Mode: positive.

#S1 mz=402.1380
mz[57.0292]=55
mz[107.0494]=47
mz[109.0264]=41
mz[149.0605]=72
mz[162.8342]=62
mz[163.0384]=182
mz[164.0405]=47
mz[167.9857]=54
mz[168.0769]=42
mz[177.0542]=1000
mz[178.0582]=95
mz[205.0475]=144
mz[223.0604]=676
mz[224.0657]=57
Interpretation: Ion C17H24NO10+, likely [M+NH4]+ of C17H20O10; structure open. Eluted at 2.5 min.
Fragment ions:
- 107.0494: C7H7O+
- 149.0605: C9H9O2+
- 163.0384: C9H7O3+
- 177.0542: C10H9O3+
- 223.0604: C11H11O5+ (C6H13NO5 lost)

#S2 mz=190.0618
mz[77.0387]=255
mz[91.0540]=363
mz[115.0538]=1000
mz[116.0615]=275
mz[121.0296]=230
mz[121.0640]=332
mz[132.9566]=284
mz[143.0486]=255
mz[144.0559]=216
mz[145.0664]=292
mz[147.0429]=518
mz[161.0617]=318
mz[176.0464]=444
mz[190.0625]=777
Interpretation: Precursor loses CH2O2 to 144.0559, C2H2O3 to 116.0615. Low-mass fragments fit 115.0538 C9H7+, 91.0540 C7H7+, 77.0387 C6H5+. Possible markers: 91.0540 (benzyl or tropylium). Tentative formulas, best first: C7H13NO3P+ 0.42. Eluted at 2.5 min.

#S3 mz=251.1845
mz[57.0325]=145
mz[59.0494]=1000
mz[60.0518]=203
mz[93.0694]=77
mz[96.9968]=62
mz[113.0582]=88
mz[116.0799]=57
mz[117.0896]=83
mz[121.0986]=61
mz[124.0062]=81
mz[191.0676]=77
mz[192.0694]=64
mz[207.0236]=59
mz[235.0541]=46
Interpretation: Tentatively Tetrapropylene glycol, CC(O)COC(C)COC(C)COC(C)CO (C12H26O5, [M+H]+). Class: Organooxygen compounds. This scan alone may not settle the call. Eluted at 2.7 min.
Structure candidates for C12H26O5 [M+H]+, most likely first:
- Tetrapropylene glycol, CC(O)COC(C)COC(C)COC(C)CO, p=0.62
- CC(O)COC(C)COCC(C)OCC(C)O, p=0.03
- other, p=0.35
Fragment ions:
- 57.0325: C3H5O+ (C9H22O4 lost)
- 59.0494: C3H7O+ (C9H20O4 lost)
- 93.0694: C7H9+ (C5H18O5 lost)
- 117.0896: C6H13O2+ (C6H14O3 lost)

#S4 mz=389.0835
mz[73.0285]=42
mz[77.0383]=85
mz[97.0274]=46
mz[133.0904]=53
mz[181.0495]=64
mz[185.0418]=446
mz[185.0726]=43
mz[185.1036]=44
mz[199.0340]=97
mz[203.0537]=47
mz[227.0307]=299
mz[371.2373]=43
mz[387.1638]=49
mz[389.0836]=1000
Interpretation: Ion C17H18NaO9+, likely [M+Na]+ of C17H18O9; structure open. Eluted at 2.5 min.
Structure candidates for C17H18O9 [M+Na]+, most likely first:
- O=C(O)c1cc(OC2OC(CO)C(O)C(O)C2O)c2ccccc2c1O, p=0.12
- Psoralenoside, O=C(O)C=Cc1cc2ccoc2cc1OC1OC(CO)C(O)C(O)C1O, p=0.09
- Isopsoralenoside, O=C(O)C=Cc1ccc2occc2c1OC1OC(CO)C(O)C(O)C1O, p=0.03
- other, p=0.76
Fragment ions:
- 73.0285: C3H5O2+
- 77.0383: C6H5+
- 97.0274: C5H5O2+
- 181.0495: C9H9O4+
- 185.0418: C6H10NaO5+
- 203.0537: C8H11O6+ (C9H7NaO3 lost)
- 227.0307: C11H8NaO4+ (C6H10O5 lost)
- 389.0836: C17H18NaO9+ (precursor)

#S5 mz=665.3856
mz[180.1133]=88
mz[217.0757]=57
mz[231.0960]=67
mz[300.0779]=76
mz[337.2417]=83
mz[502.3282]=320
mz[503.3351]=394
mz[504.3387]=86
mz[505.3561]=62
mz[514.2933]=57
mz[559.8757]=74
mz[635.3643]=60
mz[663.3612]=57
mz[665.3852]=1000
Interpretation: Precursor loses C6H10O5 to 503.3351. Eluted at 2.8 min.

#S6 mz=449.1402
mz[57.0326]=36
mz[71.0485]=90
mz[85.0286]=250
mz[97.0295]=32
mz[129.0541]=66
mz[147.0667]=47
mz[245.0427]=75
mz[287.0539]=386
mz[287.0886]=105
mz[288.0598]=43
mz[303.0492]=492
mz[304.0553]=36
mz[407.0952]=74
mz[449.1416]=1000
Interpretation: Tentative composition C20H26NaO10+. Eluted at 2.6 min.
Fragment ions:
- 57.0326: C3H5O+
- 71.0485: C4H7O+
- 85.0286: C4H5O2+
- 129.0541: C6H9O3+
- 287.0539: C13H12NaO6+ (C7H14O4 lost)
- 287.0886: C14H16NaO5+ (C6H10O5 lost)
- 407.0952: C17H20NaO10+ (C3H6 lost)
- 449.1416: C20H26NaO10+ (precursor)

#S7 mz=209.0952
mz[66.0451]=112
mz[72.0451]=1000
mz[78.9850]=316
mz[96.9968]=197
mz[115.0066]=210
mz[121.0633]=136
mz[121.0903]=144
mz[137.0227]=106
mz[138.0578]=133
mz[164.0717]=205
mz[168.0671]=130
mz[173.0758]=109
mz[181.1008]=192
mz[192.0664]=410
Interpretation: Composition C7H17N2O3S+; not identified further. This scan alone may not settle the call. Eluted at 2.7 min.

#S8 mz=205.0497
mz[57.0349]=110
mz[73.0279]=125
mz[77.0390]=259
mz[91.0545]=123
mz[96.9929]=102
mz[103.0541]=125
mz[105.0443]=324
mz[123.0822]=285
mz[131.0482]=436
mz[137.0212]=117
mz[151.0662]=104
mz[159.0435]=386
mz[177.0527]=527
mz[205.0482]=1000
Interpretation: Composition C11H9O4+; not identified further. Eluted at 2.5 min.

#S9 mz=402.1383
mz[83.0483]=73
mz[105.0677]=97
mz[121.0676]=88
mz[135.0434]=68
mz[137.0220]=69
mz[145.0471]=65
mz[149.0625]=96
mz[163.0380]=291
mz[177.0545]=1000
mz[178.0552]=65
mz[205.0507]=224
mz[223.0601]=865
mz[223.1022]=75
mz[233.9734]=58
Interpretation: Tentative composition C17H24NO10+. Eluted at 2.5 min.
Fragment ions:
- 83.0483: C5H7O+
- 135.0434: C8H7O2+
- 137.0220: C7H5O3+
- 163.0380: C9H7O3+
- 177.0545: C10H9O3+
- 223.0601: C11H11O5+ (C6H13NO5 lost)

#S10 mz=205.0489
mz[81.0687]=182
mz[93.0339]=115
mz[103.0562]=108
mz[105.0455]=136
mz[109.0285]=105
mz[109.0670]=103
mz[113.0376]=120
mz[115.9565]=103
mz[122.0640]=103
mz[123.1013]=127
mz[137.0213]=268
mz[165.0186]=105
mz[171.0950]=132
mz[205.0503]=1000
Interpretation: Tentative composition C11H9O4+. Eluted at 2.5 min.

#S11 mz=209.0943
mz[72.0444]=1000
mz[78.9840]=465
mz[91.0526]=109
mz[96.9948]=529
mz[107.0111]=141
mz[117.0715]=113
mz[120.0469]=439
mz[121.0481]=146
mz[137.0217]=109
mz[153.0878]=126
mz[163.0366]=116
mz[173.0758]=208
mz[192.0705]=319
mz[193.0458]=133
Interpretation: Tentative composition C7H17N2O3S+. This scan alone may not settle the call. Eluted at 2.6 min.
Fragment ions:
- 72.0444: C3H6NO+ (C4H11NO2S lost)
- 78.9840: CH3O2S+ (C6H14N2O lost)
- 96.9948: CH5O3S+ (C6H12N2 lost)
- 120.0469: C4H10NOS+ (C3H7NO2 lost)

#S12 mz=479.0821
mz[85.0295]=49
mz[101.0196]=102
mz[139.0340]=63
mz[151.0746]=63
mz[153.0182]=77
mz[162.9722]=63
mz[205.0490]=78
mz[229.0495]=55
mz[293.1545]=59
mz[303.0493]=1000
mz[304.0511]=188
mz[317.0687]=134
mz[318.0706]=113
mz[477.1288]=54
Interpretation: [M+H]+ of C21H18O13; a weak lead is Quercetin-3-O-glucuronide, O=C(O)C1OC(Oc2c(-c3ccc(O)c(O)c3)oc3cc(O)cc(O)c3c2=O)C(O)C(O)C1O or something close to it. Eluted at 2.6 min.
Structure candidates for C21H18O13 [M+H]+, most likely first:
- Quercetin-3-O-glucuronide, O=C(O)C1OC(Oc2c(-c3ccc(O)c(O)c3)oc3cc(O)cc(O)c3c2=O)C(O)C(O)C1O, p=0.26
- Quercetin 7-glucuronide, O=C(O)C1OC(Oc2cc(O)c3c(=O)c(O)c(-c4ccc(O)c(O)c4)oc3c2)C(O)C(O)C1O, p=0.06
- other, p=0.68
Fragment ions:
- 151.0746: C9H11O2+
- 153.0182: C7H5O4+
- 205.0490: C11H9O4+
- 229.0495: C13H9O4+
- 303.0493: C15H11O7+ (C6H8O6 lost)
- 318.0706: C16H14O7+•

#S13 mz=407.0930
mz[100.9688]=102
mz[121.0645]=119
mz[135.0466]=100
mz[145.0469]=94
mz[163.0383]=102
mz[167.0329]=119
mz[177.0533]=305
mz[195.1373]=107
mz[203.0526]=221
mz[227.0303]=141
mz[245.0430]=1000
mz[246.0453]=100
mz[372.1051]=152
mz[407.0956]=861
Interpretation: Tentative composition C17H20NaO10+. This scan alone may not settle the call. Eluted at 2.5 min.
Fragment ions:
- 121.0645: C8H9O+
- 145.0469: C4H10NaO4+
- 163.0383: C9H7O3+
- 167.0329: C8H7O4+
- 177.0533: C10H9O3+
- 203.0526: C6H12NaO6+
- 227.0303: C11H8NaO4+ (C6H12O6 lost)
- 407.0956: C17H20NaO10+ (precursor)

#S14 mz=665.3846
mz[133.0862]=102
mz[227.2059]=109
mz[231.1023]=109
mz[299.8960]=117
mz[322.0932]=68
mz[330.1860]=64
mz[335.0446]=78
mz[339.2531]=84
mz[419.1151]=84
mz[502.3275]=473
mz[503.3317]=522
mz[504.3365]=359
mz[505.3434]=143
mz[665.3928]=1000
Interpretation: Precursor loses C6H10O5 to 503.3317. Low-mass fragments fit 133.0862 C6H13O3+. Possible markers: 133.0862 (polyethylene glycol unit). Eluted at 2.9 min.

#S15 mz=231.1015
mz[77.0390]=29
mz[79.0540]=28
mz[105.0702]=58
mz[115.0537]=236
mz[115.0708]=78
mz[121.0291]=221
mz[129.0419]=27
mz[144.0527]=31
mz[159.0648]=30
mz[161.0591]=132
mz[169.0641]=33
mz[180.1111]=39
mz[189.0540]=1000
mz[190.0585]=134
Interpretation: Ion C14H15O3+, likely [M+H]+ of C14H14O3; structure open. Eluted at 2.8 min.
Structure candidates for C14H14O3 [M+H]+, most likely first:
- 2-methyl-5-propan-2-yloxynaphthalene-1,4-dione, CC1=CC(=O)c2c(OC(C)C)cccc2C1=O, p=0.35
- other, p=0.65
Fragment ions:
- 105.0702: C8H9+ (C6H6O3 lost)
- 115.0537: C9H7+ (C5H8O3 lost)
- 121.0291: C7H5O2+ (C7H10O lost)
- 161.0591: C10H9O2+ (C4H6O lost)
- 189.0540: C11H9O3+ (C3H6 lost)

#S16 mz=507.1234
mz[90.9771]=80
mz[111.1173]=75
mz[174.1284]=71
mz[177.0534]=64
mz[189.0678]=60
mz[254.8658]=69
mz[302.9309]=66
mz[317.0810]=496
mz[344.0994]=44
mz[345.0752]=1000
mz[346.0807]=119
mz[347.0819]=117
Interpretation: Low-mass fragments fit 174.1284 C12H16N+, 111.1173 C8H15+. Eluted at 3.1 min.

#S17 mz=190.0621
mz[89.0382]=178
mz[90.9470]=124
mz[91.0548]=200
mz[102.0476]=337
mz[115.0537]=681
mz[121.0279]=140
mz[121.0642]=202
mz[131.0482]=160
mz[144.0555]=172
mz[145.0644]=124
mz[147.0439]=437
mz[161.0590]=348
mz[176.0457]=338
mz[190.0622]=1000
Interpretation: Tentative formulas, best first: C7H13NO3P+ 0.50. If right, neutral C7H12NO3P, [M+H]+. Under C7H13NO3P+: assigned ions: 176.0457 C6H11NO3P+, 91.0548 C7H7+, 89.0382 C7H5+. Eluted at 2.5 min.

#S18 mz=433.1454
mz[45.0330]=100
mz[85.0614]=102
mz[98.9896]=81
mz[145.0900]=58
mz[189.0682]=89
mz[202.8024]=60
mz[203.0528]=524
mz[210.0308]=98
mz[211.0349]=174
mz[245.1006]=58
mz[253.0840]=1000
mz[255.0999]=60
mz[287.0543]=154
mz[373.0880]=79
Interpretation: Ion C20H26NaO9+, likely [M+Na]+ of C20H26O9; structure open. Eluted at 2.8 min.
Fragment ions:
- 45.0330: C2H5O+
- 203.0528: C6H12NaO6+
- 211.0349: C11H8NaO3+
- 253.0840: C14H14NaO3+ (C6H12O6 lost)
- 373.0880: C17H18NaO8+ (C3H8O lost)

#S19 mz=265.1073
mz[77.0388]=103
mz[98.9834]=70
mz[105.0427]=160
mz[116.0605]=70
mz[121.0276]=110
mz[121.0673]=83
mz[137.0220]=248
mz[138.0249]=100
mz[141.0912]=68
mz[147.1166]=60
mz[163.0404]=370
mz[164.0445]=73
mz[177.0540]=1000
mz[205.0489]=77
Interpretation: Tentative composition C14H17O5+. This scan alone may not settle the call. Eluted at 3.0 min.
Fragment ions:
- 77.0388: C6H5+ (C8H12O5 lost)
- 121.0276: C7H5O2+ (C7H12O3 lost)
- 137.0220: C7H5O3+ (C7H12O2 lost)
- 141.0912: C8H13O2+ (C6H4O3 lost)
- 147.1166: C11H15+ (C3H2O5 lost)
- 177.0540: C10H9O3+ (C4H8O2 lost)
- 205.0489: C11H9O4+ (C3H8O lost)

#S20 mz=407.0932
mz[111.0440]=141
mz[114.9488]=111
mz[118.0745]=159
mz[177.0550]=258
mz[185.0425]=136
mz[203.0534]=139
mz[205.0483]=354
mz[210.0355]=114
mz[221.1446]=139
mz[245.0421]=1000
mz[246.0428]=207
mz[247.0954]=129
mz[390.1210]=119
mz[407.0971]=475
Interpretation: Tentative composition C17H20NaO10+. This scan alone may not settle the call. Eluted at 2.5 min.
Fragment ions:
- 111.0440: C6H7O2+
- 177.0550: C10H9O3+
- 185.0425: C6H10NaO5+
- 205.0483: C11H9O4+
- 245.0421: C11H10NaO5+ (C6H10O5 lost)
- 247.0954: C14H15O4+ (C3H5NaO6 lost)
- 407.0971: C17H20NaO10+ (precursor)

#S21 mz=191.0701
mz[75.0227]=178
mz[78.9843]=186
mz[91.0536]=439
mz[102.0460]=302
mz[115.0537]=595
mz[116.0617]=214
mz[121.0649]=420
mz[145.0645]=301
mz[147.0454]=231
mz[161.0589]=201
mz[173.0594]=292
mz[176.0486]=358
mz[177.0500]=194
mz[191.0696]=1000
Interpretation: Ion C11H11O3+, likely [M+H]+ of C11H10O3; structure open. Eluted at 2.6 min.
Fragment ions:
- 91.0536: C7H7+ (C4H4O3 lost)
- 102.0460: C8H6+•
- 115.0537: C9H7+ (C2H4O3 lost)
- 116.0617: C9H8+•
- 121.0649: C8H9O+ (C3H2O2 lost)
- 145.0645: C10H9O+ (CH2O2 lost)
- 161.0589: C10H9O2+ (CH2O lost)
- 173.0594: C11H9O2+ (H2O lost)
- 191.0696: C11H11O3+ (precursor)

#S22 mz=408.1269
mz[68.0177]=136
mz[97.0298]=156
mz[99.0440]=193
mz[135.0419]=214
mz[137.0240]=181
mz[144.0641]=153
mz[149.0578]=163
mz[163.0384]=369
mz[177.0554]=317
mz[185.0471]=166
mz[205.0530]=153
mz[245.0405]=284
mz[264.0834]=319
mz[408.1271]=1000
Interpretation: Not annotated. Eluted at 2.7 min.

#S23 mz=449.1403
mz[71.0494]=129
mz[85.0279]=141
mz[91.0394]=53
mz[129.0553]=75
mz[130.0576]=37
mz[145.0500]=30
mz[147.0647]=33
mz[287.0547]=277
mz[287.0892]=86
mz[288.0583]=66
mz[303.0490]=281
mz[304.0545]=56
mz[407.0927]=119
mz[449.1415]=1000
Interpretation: Tentative composition C20H26NaO10+. Eluted at 2.6 min.
Fragment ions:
- 71.0494: C4H7O+
- 85.0279: C4H5O2+
- 91.0394: C3H7O3+
- 129.0553: C6H9O3+
- 145.0500: C6H9O4+
- 147.0647: C6H11O4+
- 287.0892: C14H16NaO5+ (C6H10O5 lost)
- 303.0490: C13H12NaO7+ (C7H14O3 lost)
- 407.0927: C17H20NaO10+ (C3H6 lost)
- 449.1415: C20H26NaO10+ (precursor)

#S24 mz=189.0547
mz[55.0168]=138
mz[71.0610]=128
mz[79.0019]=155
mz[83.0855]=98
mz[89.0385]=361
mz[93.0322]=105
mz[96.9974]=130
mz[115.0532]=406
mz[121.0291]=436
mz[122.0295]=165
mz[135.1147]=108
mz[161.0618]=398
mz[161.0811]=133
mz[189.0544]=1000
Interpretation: Composition C11H9O3+; not identified further. May be an in-source fragment. Eluted at 2.7 min.

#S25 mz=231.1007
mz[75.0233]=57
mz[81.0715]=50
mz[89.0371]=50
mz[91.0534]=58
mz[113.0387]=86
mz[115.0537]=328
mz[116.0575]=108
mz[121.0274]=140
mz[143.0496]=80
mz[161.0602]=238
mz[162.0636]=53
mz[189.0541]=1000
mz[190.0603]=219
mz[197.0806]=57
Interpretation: Ion C14H15O3+, likely [M+H]+ of C14H14O3; structure open. Eluted at 2.8 min.
Structure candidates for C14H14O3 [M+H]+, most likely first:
- 2-methyl-5-propan-2-yloxynaphthalene-1,4-dione, CC1=CC(=O)c2c(OC(C)C)cccc2C1=O, p=0.35
- other, p=0.65
Fragment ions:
- 91.0534: C7H7+ (C7H8O3 lost)
- 113.0387: C9H5+ (C5H10O3 lost)
- 115.0537: C9H7+ (C5H8O3 lost)
- 121.0274: C7H5O2+ (C7H10O lost)
- 143.0496: C10H7O+ (C4H8O2 lost)
- 161.0602: C10H9O2+ (C4H6O lost)
- 189.0541: C11H9O3+ (C3H6 lost)

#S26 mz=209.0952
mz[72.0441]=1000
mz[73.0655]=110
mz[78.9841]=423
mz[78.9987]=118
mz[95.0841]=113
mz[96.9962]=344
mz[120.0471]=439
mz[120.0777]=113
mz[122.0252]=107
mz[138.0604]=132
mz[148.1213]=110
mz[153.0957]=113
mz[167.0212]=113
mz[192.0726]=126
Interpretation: Ion C7H17N2O3S+, likely [M+H]+ of C7H16N2O3S; structure open. This scan alone may not settle the call. Eluted at 3.0 min.
Fragment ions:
- 72.0441: C3H6NO+ (C4H11NO2S lost)
- 73.0655: C4H9O+ (C3H8N2O2S lost)
- 78.9841: CH3O2S+ (C6H14N2O lost)
- 96.9962: CH5O3S+ (C6H12N2 lost)
- 120.0471: C4H10NOS+ (C3H7NO2 lost)

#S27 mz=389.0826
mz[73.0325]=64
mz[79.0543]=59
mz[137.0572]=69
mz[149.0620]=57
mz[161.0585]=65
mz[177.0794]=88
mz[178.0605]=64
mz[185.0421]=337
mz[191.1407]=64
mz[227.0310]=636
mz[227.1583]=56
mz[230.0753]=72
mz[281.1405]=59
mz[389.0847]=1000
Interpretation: Ion C17H18NaO9+, likely [M+Na]+ of C17H18O9; structure open. This scan alone may not settle the call. Eluted at 2.5 min.
Structure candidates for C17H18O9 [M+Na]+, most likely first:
- Psoralenoside, O=C(O)C=Cc1cc2ccoc2cc1OC1OC(CO)C(O)C(O)C1O, p=0.13
- O=C(O)c1cc(OC2OC(CO)C(O)C(O)C2O)c2ccccc2c1O, p=0.11
- Isopsoralenoside, O=C(O)C=Cc1ccc2occc2c1OC1OC(CO)C(O)C(O)C1O, p=0.04
- other, p=0.72
Fragment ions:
- 79.0543: C6H7+
- 137.0572: C6H10NaO2+
- 161.0585: C10H9O2+
- 185.0421: C6H10NaO5+
- 227.0310: C11H8NaO4+ (C6H10O5 lost)
- 389.0847: C17H18NaO9+ (precursor)

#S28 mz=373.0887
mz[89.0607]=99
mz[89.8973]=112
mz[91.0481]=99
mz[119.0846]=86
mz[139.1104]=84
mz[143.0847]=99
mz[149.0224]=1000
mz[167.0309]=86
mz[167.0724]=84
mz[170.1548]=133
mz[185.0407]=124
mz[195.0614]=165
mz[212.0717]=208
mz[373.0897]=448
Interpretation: Tentative composition C17H18NaO8+. This scan alone may not settle the call. Eluted at 2.6 min.
Fragment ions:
- 119.0846: C9H11+
- 139.1104: C9H15O+
- 143.0847: C11H11+
- 149.0224: C8H5O3+
- 167.0309: C6H8NaO4+
- 185.0407: C6H10NaO5+ (C11H8O3 lost)
- 195.0614: C8H12NaO4+ (C9H6O4 lost)
- 373.0897: C17H18NaO8+ (precursor)

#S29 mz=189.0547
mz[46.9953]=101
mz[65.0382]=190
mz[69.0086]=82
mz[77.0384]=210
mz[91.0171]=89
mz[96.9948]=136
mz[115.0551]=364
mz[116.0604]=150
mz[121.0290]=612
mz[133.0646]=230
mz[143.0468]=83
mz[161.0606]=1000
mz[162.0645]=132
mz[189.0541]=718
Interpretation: Ion C11H9O3+, likely [M+H]+ of C11H8O3; structure open. This scan alone may not settle the call. Eluted at 2.7 min.
Structure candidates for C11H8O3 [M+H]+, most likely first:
- Isoplumbagin, CC1=CC(=O)c2cccc(O)c2C1=O, p=0.11
- Plumbagin, CC1=CC(=O)c2c(O)cccc2C1=O, p=0.06
- 6-hydroxy-2-methyl-1,4-naphthoquinone, CC1=CC(=O)c2cc(O)ccc2C1=O, p=0.03
- other, p=0.80
Fragment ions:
- 65.0382: C5H5+ (C6H4O3 lost)
- 77.0384: C6H5+ (C5H4O3 lost)
- 115.0551: C9H7+ (C2H2O3 lost)
- 121.0290: C7H5O2+ (C4H4O lost)
- 133.0646: C9H9O+ (C2O2 lost)
- 189.0541: C11H9O3+ (precursor)

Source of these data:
Source: Nepenthes x ventrata
Acquired on: Bruker Daltonics maXis series
Time: 72 h
Extract: non-polar (MTBE)
Method: diluted 1:10 injection, positive mode
Material: leaf blade
Treatment: fed Drosophila melanogaster
Dataset: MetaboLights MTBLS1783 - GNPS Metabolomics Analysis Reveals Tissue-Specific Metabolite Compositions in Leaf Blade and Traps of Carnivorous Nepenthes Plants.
